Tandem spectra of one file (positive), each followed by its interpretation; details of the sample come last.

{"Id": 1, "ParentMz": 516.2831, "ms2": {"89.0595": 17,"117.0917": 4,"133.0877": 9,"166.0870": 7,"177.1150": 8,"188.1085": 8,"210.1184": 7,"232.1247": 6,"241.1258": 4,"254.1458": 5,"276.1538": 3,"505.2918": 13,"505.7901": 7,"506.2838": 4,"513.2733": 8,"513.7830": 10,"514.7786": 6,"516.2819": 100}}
Ion formula probably C22H46NO10S+. A better scan would help confirm this. It comes off at 3.3 min.

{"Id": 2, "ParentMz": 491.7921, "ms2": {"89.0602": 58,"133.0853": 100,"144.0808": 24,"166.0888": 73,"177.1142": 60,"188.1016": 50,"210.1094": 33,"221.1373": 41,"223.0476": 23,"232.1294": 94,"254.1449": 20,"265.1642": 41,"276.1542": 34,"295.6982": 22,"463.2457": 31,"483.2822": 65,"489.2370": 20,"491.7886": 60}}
Fragments with one fitting formula: 144.0808 C10H10N+, 89.0602 C4H9O2+. Formula: undetermined. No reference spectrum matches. It comes off at 3.3 min.

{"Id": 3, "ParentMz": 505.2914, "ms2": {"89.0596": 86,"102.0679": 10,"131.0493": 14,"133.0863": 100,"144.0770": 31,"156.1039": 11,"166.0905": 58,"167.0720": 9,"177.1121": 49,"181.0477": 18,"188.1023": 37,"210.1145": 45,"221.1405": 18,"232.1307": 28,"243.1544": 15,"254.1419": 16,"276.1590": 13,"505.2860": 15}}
Fragments with one fitting formula: 144.0770 C5H10N3O2+, 89.0596 C4H9O2+. Formula: undetermined. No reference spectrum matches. It comes off at 3.3 min.

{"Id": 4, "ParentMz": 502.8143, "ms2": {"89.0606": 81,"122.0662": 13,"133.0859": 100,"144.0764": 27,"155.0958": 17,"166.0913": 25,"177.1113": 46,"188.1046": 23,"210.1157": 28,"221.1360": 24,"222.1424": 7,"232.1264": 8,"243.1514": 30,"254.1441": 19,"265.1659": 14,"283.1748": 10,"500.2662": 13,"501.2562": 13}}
Fragments with one fitting formula: 144.0764 C5H10N3O2+. Formula: undetermined. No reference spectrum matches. It comes off at 3.3 min.

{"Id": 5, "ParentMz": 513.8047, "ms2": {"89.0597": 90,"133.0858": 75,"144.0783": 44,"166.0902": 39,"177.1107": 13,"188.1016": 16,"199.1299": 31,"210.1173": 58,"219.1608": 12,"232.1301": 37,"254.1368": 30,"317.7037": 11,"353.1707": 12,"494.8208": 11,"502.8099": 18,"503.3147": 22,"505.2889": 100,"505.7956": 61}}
Fragments with one fitting formula: 89.0597 C4H9O2+. Formula: undetermined. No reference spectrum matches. It comes off at 3.3 min.

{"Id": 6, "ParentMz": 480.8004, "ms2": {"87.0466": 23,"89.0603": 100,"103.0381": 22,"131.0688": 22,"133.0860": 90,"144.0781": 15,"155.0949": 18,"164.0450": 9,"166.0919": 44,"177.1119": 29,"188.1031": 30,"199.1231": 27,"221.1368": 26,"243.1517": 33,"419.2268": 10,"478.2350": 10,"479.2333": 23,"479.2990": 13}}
Fragments with one fitting formula: 89.0603 C4H9O2+. Formula: undetermined. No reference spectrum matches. It comes off at 3.3 min.

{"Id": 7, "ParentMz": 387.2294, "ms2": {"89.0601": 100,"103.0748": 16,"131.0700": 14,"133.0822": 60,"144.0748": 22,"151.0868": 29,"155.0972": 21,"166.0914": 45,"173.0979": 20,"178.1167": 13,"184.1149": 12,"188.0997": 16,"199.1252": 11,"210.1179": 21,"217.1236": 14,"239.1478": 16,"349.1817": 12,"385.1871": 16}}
Fragments with one fitting formula: 151.0868 C8H11N2O+, 89.0601 C4H9O2+. Formula: undetermined. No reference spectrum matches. It comes off at 3.3 min.

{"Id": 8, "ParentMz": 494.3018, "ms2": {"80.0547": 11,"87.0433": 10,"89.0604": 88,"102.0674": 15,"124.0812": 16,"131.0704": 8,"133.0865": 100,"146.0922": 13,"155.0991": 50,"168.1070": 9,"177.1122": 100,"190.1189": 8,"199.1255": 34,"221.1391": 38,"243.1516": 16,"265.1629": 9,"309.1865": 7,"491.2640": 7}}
Fragments with one fitting formula: 146.0922 C5H12N3O2+, 131.0704 C6H11O3+, 89.0604 C4H9O2+. Formula: undetermined. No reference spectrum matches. It comes off at 3.3 min.
